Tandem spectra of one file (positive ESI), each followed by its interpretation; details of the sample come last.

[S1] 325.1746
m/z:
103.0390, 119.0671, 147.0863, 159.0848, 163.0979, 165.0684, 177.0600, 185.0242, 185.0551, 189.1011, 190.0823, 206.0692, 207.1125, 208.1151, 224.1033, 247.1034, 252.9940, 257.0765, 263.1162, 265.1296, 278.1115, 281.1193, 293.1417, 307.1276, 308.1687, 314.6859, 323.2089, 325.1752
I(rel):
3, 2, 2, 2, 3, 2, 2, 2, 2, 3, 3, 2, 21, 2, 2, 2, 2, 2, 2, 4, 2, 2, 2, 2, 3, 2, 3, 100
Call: Ion C16H25N2O5+, likely [M+H]+ of C16H24N2O5; structure open. This scan alone may not settle the call. (p = 0.71). Retention 2.5 min.
Annotated peaks: 103.0390: C4H7O3+; 163.0979: C10H13NO+•; 165.0684: C13H9+; 185.0551: C7H9N2O4+; 189.1011: C11H13N2O+; 207.1125: C11H15N2O2+; 224.1033: C12H16O4+•; 265.1296: C14H19NO4+•; 325.1752: C16H25N2O5+ (precursor)

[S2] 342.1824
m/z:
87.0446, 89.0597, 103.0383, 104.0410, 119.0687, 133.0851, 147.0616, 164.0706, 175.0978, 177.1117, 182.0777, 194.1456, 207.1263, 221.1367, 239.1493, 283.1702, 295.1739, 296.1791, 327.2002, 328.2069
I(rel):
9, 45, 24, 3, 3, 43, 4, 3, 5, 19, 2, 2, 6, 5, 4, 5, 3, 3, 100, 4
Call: Probably not a sample metabolite as such: magnesium adduct ion, MgC18H28N3S+. (p = 0.64). Retention 2.6 min.

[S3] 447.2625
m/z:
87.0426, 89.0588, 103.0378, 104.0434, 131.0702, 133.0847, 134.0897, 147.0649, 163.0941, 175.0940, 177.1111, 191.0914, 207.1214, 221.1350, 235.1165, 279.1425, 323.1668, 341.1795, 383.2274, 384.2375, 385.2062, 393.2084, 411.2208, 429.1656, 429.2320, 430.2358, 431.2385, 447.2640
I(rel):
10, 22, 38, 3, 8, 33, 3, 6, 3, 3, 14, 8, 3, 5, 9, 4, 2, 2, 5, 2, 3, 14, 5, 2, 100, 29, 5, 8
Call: By mass alone: 131.0702 C6H11O3+, 103.0378 C4H7O3+, 89.0588 C4H9O2+, 87.0426 C4H7O2+. Formula: undetermined. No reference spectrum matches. Retention 2.8 min.

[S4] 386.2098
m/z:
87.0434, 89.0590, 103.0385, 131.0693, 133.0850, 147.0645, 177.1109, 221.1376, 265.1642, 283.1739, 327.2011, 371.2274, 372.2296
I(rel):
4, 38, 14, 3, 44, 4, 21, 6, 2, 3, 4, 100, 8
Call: Probably not a sample metabolite as such: magnesium adduct ion, MgC13H34N2O9+. This scan alone may not settle the call. (p = 0.72). Retention 2.7 min.

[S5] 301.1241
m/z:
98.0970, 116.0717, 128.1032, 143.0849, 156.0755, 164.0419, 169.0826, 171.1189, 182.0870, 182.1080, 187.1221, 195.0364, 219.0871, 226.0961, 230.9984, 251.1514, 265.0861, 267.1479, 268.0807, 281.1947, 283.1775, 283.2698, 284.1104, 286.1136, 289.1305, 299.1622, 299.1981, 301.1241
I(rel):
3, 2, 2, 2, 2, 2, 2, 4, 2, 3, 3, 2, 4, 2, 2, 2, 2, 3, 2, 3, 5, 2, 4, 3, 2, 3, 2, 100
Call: Ion formula probably C12H22NaO7+. This ion alone may not settle the call. Retention 2.6 min.

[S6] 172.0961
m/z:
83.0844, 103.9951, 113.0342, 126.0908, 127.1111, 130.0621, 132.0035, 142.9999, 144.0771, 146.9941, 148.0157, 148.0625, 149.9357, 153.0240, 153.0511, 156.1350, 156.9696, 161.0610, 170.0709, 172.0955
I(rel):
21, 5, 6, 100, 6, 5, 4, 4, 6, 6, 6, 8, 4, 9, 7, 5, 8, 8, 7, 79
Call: Ion C8H14NO3+, likely [M+H]+ of C8H13NO3; structure open. This scan alone may not settle the call. (p = 0.85). Retention 2.5 min.
Annotated peaks: 83.0844: C6H11+; 126.0908: C7H12NO+; 172.0955: C8H14NO3+ (precursor)

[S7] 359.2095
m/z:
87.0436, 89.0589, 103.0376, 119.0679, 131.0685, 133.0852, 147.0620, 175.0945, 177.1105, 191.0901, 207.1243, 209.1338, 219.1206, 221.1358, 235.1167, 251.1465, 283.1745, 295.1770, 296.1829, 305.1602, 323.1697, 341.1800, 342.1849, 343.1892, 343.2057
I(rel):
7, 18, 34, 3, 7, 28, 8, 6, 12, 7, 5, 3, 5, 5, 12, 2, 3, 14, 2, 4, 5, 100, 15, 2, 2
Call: Probably not a sample metabolite as such: magnesium adduct ion, MgC17H35O4S+. (p = 0.81). Retention 2.6 min.

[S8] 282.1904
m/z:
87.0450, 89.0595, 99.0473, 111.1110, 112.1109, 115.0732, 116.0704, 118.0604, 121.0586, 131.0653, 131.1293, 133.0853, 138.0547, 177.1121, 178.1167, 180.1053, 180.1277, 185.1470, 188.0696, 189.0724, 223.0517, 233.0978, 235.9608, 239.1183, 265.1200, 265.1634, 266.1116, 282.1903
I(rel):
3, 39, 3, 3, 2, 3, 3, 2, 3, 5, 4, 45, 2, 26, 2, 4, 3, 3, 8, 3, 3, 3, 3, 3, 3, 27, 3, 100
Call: Ion formula probably C12H28NO6+. (p = 0.86). Retention 2.6 min.
Annotated peaks: 89.0595: C4H9O2+; 112.1109: C7H14N+; 116.0704: C5H10NO2+; 133.0853: C6H13O3+; 138.0547: C7H8NO2+; 177.1121: C8H17O4+; 265.1634: C12H25O6+; 282.1903: C12H28NO6+ (precursor)

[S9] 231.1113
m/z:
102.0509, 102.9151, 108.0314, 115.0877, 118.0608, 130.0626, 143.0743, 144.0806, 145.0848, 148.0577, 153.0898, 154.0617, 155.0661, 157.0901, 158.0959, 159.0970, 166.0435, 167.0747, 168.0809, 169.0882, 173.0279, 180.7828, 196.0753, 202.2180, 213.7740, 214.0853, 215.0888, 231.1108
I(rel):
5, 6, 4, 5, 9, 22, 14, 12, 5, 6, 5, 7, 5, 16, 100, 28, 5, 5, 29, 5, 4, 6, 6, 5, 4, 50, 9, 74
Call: [M+H]+ of C13H14N2O2; a weak lead is Tetrahydroharman-3-carboxylic acid, CC1NC(C(=O)O)Cc2c1[nH]c1ccccc21 or something close to it. (p = 0.58). Retention 2.5 min.
Annotated peaks: 144.0806: C10H10N+; 153.0898: C9H13O2+; 158.0959: C11H12N+; 168.0809: C12H10N+; 196.0753: C13H10NO+; 214.0853: C13H12NO2+; 231.1108: C13H15N2O2+ (precursor)
Structure candidates for C13H14N2O2 [M+H]+, most likely first: 43% Tetrahydroharman-3-carboxylic acid, CC1NC(C(=O)O)Cc2c1[nH]c1ccccc21; 57% none of these

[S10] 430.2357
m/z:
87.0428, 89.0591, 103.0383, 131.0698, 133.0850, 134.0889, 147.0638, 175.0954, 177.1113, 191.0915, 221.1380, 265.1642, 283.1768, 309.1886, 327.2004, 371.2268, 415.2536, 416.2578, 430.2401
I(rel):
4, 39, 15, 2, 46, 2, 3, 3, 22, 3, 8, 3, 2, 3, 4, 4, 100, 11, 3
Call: By mass alone: 103.0383 C4H7O3+, 89.0591 C4H9O2+. Formula: undetermined. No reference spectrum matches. Retention 2.8 min.

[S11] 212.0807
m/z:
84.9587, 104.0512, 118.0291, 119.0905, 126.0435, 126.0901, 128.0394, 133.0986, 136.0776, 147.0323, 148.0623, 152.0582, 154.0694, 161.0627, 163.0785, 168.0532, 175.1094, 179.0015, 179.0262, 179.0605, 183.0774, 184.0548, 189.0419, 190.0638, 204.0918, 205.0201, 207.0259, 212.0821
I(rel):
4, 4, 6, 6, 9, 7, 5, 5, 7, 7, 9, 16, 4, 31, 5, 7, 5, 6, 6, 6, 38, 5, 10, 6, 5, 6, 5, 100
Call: Ion formula probably C12H10N3O+. This scan alone may not settle the call. Retention 2.7 min.

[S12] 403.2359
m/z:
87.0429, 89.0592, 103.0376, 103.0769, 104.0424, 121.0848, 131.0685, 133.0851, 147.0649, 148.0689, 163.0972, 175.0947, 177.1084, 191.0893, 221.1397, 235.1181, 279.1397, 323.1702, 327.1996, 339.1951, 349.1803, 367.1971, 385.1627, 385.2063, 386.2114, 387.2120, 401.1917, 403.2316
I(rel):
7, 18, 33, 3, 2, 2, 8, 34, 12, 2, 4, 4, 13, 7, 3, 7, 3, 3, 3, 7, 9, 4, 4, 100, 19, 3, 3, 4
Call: Probably not a sample metabolite as such: magnesium adduct ion, MgC14H36N4O6Na+. (p = 0.73). Retention 2.7 min.

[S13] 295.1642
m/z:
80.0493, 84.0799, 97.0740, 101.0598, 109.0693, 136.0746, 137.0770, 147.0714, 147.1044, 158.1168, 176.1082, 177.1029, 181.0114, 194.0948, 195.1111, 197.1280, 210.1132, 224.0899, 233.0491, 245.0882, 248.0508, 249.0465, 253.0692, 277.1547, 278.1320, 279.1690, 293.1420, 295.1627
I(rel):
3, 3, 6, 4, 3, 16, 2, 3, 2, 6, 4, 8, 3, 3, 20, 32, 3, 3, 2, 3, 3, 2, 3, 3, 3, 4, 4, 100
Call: Ion C15H23N2O4+, likely [M+H]+ of C15H22N2O4; structure open. (p = 0.81). Retention 2.5 min.
Annotated peaks: 80.0493: C5H6N+; 84.0799: C5H10N+; 101.0598: C5H9O2+; 136.0746: C8H10NO+; 158.1168: C8H16NO2+; 194.0948: C14H12N+; 195.1111: C10H15N2O2+; 197.1280: C10H17N2O2+; 224.0899: C11H14NO4+; 277.1547: C15H21N2O3+; 295.1627: C15H23N2O4+ (precursor)

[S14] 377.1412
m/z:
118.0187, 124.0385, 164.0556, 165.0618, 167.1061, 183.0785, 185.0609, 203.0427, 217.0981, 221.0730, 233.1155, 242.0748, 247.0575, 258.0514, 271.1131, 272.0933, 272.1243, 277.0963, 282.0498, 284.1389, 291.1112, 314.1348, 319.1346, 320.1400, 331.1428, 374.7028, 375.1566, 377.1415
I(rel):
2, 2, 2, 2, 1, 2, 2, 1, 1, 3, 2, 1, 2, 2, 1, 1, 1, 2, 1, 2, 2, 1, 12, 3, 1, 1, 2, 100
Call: Ion formula probably C14H26NaO10+. This scan alone may not settle the call. Retention 2.6 min.

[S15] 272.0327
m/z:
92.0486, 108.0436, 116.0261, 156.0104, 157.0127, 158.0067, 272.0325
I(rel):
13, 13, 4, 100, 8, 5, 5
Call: [M+H]+ of C9H10N4O2S2; best candidate, uncertain: sulfamethizole, Cc1nnc(NS(=O)(=O)c2ccc(N)cc2)s1. The selected precursor is its M+1 isotope peak. (p = 0.53). Retention 2.7 min.

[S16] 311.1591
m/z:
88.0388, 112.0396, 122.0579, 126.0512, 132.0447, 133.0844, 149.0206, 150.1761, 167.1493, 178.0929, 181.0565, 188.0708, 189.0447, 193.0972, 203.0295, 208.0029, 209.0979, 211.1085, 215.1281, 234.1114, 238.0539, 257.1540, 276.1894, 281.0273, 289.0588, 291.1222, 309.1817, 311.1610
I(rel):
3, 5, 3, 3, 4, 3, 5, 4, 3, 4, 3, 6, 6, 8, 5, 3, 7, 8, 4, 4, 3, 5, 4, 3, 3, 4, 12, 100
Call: By mass alone: 112.0396 C5H6NO2+, 88.0388 C3H6NO2+. Formula: undetermined. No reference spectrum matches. Retention 2.6 min.

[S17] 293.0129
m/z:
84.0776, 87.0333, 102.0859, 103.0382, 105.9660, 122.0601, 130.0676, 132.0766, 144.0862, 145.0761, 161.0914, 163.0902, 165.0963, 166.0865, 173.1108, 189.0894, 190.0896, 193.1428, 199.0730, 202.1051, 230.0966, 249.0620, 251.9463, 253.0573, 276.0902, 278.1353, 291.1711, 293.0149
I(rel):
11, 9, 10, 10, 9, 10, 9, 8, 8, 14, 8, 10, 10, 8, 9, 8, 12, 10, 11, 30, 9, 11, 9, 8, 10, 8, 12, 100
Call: By mass alone: 103.0382 C4H7O3+. Formula: undetermined. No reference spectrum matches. Retention 2.8 min.

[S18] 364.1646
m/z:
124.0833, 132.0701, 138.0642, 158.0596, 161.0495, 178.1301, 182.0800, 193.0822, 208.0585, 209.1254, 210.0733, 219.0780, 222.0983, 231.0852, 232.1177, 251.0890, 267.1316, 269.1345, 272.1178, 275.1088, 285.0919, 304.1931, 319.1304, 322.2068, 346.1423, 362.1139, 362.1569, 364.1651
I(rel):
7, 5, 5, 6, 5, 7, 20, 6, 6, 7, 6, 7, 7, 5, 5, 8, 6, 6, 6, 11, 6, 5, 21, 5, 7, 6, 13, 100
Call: Ion formula probably C21H22N3O3+. This scan alone may not settle the call. Retention 2.5 min.

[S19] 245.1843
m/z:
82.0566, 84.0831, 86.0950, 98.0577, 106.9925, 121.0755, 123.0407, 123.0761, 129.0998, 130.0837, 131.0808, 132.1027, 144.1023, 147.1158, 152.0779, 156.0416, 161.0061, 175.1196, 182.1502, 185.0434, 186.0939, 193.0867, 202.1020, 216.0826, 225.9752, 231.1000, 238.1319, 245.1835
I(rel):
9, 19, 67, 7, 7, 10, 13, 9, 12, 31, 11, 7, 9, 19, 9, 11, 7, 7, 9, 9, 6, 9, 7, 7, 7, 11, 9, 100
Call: Composition C12H25N2O3+; not identified further. This scan alone may not settle the call. Retention 2.5 min.

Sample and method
Organism: Homo sapiens
Acquired on: maXis impact HD
Method: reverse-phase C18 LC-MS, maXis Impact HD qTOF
Material: stool (fecal swab)
Extract: 90% ethanol-water
Title: American Gut Phase 1 - Metabolomics
Keywords: human, stool, fecal, metabolome
